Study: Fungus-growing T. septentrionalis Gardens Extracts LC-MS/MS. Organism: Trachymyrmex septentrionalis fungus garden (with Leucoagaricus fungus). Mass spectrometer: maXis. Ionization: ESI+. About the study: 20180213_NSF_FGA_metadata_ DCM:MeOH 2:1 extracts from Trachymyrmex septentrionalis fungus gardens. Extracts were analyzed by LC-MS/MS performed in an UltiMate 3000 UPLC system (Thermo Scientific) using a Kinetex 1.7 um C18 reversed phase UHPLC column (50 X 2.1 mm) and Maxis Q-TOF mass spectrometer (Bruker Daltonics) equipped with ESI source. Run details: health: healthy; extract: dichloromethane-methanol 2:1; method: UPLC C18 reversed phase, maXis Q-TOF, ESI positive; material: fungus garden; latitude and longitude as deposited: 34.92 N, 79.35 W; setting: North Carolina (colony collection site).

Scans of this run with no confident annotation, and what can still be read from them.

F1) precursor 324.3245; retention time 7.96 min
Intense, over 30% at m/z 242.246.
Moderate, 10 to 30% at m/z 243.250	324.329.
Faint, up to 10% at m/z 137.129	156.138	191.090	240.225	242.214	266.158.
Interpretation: Likely formula C21H41NO ([M+H]+, ion C21H42NO+). This scan alone may not settle the call. (p = 0.92).
Candidates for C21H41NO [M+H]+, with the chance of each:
- CCCCCCCCCCCCCCC(=O)NC1CCCCC1 (in silico) 20%
- none of these 80%
Assigned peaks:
- 324.329 precursor
- 242.246 C15H32NO+ (loss of C6H10)
- 156.138 C9H18NO+ (loss of C12H24)

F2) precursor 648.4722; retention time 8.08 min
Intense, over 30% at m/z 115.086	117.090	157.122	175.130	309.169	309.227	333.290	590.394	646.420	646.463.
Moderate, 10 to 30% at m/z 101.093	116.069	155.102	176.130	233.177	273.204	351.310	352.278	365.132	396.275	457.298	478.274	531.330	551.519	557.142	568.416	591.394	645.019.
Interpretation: Small ions: 116.069 C5H10NO2+, 115.086 C5H11N2O+.

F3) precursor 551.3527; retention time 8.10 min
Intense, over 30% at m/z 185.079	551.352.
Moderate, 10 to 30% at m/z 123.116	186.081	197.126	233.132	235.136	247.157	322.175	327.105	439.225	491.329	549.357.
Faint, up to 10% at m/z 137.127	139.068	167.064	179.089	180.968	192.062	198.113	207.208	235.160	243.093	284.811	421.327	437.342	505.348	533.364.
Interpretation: Likely formula C29H52O8 ([M+Na]+, ion C29H52NaO8+). This scan alone may not settle the call. (p = 0.75).
Assigned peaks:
- 551.352 precursor
- 505.348 C28H50NaO6+ (loss of CH2O2)
- 421.327 C24H46NaO4+ (loss of C5H6O4)
- 327.105 C13H20NaO8+
- 185.079 C7H14NaO4+
- 123.116 C9H15+

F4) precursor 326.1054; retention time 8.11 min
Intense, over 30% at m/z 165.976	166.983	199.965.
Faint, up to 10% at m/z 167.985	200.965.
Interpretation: Tentative composition C16H24NS3+. (p = 0.53).
Assigned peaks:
- 199.965 C7H6NS3+ (loss of C9H18)

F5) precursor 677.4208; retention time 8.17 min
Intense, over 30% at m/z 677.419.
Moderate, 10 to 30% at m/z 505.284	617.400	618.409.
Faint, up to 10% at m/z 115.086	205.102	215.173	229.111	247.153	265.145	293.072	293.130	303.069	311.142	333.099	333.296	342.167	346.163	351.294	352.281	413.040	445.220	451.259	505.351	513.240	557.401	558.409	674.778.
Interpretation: Neutral losses: C2H4O2 to 617.400. Small ions: 115.086 C5H11N2O+.

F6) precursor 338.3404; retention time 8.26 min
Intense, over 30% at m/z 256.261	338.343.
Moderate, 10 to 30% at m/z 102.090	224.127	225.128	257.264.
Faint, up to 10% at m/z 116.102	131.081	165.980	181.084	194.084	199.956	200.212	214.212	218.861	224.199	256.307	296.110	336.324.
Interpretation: Tentative composition C22H44NO+. Much of the strong signal is not assigned to this ion.

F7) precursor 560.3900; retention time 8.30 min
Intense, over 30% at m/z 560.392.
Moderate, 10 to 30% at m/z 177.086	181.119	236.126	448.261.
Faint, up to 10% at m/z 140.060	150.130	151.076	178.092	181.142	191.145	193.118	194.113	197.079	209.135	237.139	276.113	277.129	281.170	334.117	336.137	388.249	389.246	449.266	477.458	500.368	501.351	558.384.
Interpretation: Tentative composition C31H55NNaO6+. This scan alone may not settle the call.

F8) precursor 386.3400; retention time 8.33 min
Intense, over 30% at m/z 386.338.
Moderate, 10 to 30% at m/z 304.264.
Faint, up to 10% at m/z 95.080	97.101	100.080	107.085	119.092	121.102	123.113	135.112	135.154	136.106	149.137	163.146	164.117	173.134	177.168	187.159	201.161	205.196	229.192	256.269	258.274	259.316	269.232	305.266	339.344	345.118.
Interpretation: Small ions: 135.112 C5H15N2O2+, 121.102 C9H13+, 97.101 C7H13+.

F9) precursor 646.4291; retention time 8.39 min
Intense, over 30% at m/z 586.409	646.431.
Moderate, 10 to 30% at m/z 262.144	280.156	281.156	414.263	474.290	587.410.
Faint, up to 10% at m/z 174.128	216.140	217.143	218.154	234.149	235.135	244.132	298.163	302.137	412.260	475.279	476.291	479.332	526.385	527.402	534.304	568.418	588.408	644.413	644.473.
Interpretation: Tentative composition C35H61NNaO8+. (p = 0.69).
Assigned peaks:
- 646.431 precursor
- 586.409 C33H57NNaO6+ (loss of C2H4O2)
- 534.304 C27H45NNaO8+ (loss of C8H16)
- 526.385 C31H53NNaO4+ (loss of C4H8O4)
- 479.332 C26H48NaO6+ (loss of C9H13NO2)
- 414.263 C23H37NNaO4+
- 412.260 C24H37NaO4+•
- 281.156 C19H21O2+
- 280.156 C15H22NO4+
- 262.144 C15H20NO3+
- 235.135 C14H19O3+
- 234.149 C14H20NO2+
- 218.154 C14H20NO+
- 217.143 C11H21O4+
- 174.128 C12H16N+

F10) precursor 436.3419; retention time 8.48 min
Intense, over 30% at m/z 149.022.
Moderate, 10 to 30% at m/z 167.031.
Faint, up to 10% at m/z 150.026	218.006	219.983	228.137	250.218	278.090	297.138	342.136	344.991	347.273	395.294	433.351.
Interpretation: Tentative composition C26H46NO4+. This scan alone may not settle the call.

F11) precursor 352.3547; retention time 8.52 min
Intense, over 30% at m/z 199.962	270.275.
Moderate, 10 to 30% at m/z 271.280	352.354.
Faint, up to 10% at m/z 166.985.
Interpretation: Composition C23H46NO+; not identified further. This scan alone may not settle the call. Much of the strong signal is not assigned to this ion.

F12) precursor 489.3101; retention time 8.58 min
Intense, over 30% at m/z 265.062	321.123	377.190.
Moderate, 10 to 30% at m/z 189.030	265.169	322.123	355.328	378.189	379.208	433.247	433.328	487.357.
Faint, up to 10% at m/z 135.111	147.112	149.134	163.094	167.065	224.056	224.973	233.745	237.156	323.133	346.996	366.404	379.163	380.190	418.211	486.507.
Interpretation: Tentative composition C29H46O4P+. This scan alone may not settle the call. (p = 0.70).
Assigned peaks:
- 433.247 C25H38O4P+ (loss of C4H8)
- 377.190 C21H30O4P+ (loss of C8H16)
- 321.123 C17H22O4P+ (loss of C12H24)
- 265.062 C13H14O4P+
- 149.134 C11H17+

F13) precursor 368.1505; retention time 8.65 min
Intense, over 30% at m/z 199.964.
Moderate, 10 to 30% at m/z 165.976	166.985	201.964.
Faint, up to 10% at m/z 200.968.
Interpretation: Tentative composition C19H30NS3+.

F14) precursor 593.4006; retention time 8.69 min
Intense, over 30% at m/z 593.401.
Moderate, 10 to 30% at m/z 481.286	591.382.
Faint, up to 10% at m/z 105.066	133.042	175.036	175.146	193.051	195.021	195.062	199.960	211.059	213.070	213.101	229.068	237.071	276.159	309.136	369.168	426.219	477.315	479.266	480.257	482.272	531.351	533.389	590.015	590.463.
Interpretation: Composition C32H58NaO8+; not identified further. This scan alone may not settle the call.

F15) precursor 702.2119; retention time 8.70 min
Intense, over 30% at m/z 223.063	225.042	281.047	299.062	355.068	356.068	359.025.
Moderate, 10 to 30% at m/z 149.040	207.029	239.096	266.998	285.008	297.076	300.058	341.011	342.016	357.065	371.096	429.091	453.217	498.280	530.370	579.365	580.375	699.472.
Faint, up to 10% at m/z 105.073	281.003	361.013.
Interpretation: Reads as siloxane background ion. This scan alone may not settle the call. (p = 0.93)

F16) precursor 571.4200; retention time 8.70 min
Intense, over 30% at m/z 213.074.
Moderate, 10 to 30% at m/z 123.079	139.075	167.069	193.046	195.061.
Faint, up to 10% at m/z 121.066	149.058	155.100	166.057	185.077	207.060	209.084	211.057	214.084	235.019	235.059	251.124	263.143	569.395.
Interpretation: [M+H]+ of C32H58O8; best candidate, uncertain: tris(2-ethylhexyl) 2-acetyloxypropane-1,2,3-tricarboxylate, CCCCC(CC)COC(=O)CC(CC(=O)OCC(CC)CCCC)(OC(C)=O)C(=O)OCC(CC)CCCC. This ion alone may not settle the call. (p = 0.51).
Assigned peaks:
- 263.143 C19H19O+
- 235.059 C12H11O5+
- 213.074 C10H13O5+
- 139.075 C8H11O2+
- 121.066 C8H9O+

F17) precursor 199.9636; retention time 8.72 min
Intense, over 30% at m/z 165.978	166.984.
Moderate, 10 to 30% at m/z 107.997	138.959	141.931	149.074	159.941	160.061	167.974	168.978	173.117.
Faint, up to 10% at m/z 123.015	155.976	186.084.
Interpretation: Reads as inorganic or metal-containing ion. (p = 0.80)

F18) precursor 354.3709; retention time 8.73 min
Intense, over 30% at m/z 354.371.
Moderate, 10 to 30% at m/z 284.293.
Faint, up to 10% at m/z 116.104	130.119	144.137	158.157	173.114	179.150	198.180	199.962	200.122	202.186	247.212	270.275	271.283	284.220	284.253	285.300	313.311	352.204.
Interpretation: [M+H]+ of C23H47NO; a weak lead is amylamine-C18:0, CCCCCCCCCCCCCCCCCC(=O)NCCCCC or something close to it. This scan alone may not settle the call. (p = 0.68).
Assigned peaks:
- 354.371 precursor
- 284.293 C18H38NO+ (loss of C5H10)

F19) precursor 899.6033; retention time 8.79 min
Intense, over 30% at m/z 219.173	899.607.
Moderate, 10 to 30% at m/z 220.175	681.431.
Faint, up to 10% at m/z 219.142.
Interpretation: Tentative composition C56H83O9+. (p = 0.67).
Candidates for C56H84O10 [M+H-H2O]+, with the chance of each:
- CC(C)(C)c1cc(CCC(=O)OCC(CO)(COC(=O)CCc2cc(C(C)(C)C)c(O)c(C(C)(C)C)c2)COC(=O)CCc2cc(C(C)(C)C)c(O)c(C(C)(C)C)c2)cc(C(C)(C)C)c1O 32%
- none of these 68%
Assigned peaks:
- 899.607 precursor
- 681.431 C41H61O8+
- 219.173 C15H23O+
